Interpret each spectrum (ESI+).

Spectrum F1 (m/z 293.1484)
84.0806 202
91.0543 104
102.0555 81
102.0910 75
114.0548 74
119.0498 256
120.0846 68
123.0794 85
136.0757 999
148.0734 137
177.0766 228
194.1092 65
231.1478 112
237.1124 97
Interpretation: Assigned ions: 136.0757 C8H10NO+, 119.0498 C8H7O+, 84.0806 C5H10N+. Ion C15H21N2O4+, likely [M+H]+ of C15H20N2O4; structure open. Class: Carboxylic acids and derivatives. Estimated probability 0.80. tR 2.9 min.

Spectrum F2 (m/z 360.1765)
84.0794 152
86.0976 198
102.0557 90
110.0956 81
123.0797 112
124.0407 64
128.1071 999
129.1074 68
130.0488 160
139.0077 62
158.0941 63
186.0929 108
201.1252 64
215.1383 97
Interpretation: Ion C15H26N3O7+, likely [M+H]+ of C15H25N3O7; structure open. A better scan would help confirm this. Estimated probability 0.91. tR 2.8 min.

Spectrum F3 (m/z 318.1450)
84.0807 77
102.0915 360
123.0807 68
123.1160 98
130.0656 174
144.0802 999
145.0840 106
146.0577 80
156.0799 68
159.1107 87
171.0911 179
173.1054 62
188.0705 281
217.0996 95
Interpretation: Main product ions: 188.0705 C11H10NO2+, 144.0802 C10H10N+, 102.0915 C5H12NO+. Best ion formula, uncertain: C16H20N3O4+. Estimated probability 0.65. tR 2.7 min.

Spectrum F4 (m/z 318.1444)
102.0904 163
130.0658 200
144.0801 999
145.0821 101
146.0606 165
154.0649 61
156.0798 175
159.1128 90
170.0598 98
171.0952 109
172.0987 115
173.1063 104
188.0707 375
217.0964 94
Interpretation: Fragments: 188.0707 C11H10NO2+, 144.0801 C10H10N+. Best ion formula, uncertain: C16H20N3O4+. Estimated probability 0.65. tR 2.6 min.

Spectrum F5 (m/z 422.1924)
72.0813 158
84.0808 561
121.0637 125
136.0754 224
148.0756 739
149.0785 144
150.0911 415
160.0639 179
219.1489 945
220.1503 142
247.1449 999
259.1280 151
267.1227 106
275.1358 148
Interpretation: Fragments with one fitting formula: 84.0808 C5H10N+, 72.0813 C4H10N+. Possible markers: 84.0808 (lysine or pipecolate immonium). tR 2.8 min.

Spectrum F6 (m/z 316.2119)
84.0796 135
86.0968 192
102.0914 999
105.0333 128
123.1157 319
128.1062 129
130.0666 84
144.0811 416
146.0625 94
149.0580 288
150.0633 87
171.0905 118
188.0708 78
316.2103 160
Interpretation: Ion C16H30NO5+, likely [M+H]+ of C16H29NO5; structure open. A better scan would help confirm this. Estimated probability 0.85. tR 2.7 min.
Ranked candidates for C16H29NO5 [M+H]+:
  COC(=O)CCC(=O)OCCN1C(C)(C)CC(O)CC1(C)C 9%
  CC1(C)CC(OC(=O)CCCC(=O)O)CC(C)(C)N1CCO (in silico) 3%
  none of these 88%

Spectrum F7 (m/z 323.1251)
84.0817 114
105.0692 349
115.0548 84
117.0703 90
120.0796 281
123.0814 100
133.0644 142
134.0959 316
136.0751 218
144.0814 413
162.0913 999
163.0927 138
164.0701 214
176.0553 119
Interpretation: Main product ions: 162.0913 C10H12NO+, 144.0814 C10H10N+. Best ion formula, uncertain: C15H19N2O6+. Estimated probability 0.65. tR 1.2 min.
Ranked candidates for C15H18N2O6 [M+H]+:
  O=CC(Cc1ccccc1)NCC(=O)NC(CC(=O)O)C(=O)O (in silico) 12%
  none of these 88%

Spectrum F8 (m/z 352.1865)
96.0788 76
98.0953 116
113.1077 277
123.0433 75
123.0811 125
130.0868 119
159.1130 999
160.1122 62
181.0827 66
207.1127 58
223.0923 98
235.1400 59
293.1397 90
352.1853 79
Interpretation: Fragments with one fitting formula: 113.1077 C6H13N2+, 98.0953 C6H12N+. Ranked ion formulas (unconfirmed): C17H26N3O5+ (87% of fragment height). tR 2.5 min.

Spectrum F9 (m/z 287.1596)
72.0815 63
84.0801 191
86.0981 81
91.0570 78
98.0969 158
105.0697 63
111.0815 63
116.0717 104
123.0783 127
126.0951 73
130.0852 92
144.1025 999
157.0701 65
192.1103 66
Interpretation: Precursor loses C8H13NO5 to 84.0801. Best ion formula, uncertain: C13H23N2O5+. A better scan would help confirm this. Estimated probability 0.70. tR 1.2 min.

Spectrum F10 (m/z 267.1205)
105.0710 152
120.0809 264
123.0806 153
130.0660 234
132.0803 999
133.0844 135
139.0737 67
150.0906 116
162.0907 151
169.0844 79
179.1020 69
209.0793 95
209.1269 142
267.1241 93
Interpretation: No confident match or formula. tR 1.1 min.

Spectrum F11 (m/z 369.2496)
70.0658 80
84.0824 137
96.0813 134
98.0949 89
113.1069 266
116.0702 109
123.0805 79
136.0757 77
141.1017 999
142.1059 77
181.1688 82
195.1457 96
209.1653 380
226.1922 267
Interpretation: Assigned ions: 226.1922 C12H24N3O+, 209.1653 C12H21N2O+, 141.1017 C7H13N2O+. Best ion formula, uncertain: C18H33N4O4+. Estimated probability 0.60. tR 1.5 min.

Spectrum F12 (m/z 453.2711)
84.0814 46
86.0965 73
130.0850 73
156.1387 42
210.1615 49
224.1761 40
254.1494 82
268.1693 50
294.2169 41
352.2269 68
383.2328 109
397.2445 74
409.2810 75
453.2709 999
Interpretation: Precursor loses CO2 to 409.2810. Fragments with one fitting formula: 86.0965 C5H12N+, 84.0814 C5H10N+. Possible markers: 86.0965 (leucine or isoleucine immonium), 84.0814 (lysine or pipecolate immonium). tR 2.9 min.

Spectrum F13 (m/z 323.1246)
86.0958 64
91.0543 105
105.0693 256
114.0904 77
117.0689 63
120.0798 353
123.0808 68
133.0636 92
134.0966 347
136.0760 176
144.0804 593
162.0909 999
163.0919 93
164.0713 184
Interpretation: Fragments: 164.0713 C9H10NO2+, 162.0909 C10H12NO+, 144.0804 C10H10N+, 134.0966 C9H12N+, 120.0798 C8H10N+, 105.0693 C8H9+. Best ion formula, uncertain: C15H19N2O6+. Estimated probability 0.65. tR 1.2 min.
Ranked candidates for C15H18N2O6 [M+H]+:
  O=CC(Cc1ccccc1)NCC(=O)NC(CC(=O)O)C(=O)O (in silico) 12%
  none of these 88%

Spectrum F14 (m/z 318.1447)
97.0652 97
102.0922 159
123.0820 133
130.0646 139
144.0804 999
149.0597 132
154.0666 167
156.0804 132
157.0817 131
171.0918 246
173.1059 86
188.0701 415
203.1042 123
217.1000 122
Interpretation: Assigned ions: 188.0701 C11H10NO2+, 171.0918 C11H11N2+, 144.0804 C10H10N+. Ion C16H20N3O4+, likely [M+H]+ of C16H19N3O4; structure open. Estimated probability 0.77. tR 2.6 min.

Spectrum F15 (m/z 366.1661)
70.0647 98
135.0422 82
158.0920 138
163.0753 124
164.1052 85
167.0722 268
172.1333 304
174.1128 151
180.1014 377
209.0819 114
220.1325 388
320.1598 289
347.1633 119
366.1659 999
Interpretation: Precursor loses CH2O2 to 320.1598. Best ion formula, uncertain: C17H29KNO5+. Another ion of the same compound would help confirm this. Estimated probability 0.57. tR 3.0 min.

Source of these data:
Sample origin: Homo sapiens
Acquired on: maXis
Extract: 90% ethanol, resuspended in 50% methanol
Material: feces (swab extract)
Method: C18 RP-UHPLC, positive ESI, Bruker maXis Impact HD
Title: feeding study
Keywords: human, fecal, swab wash test
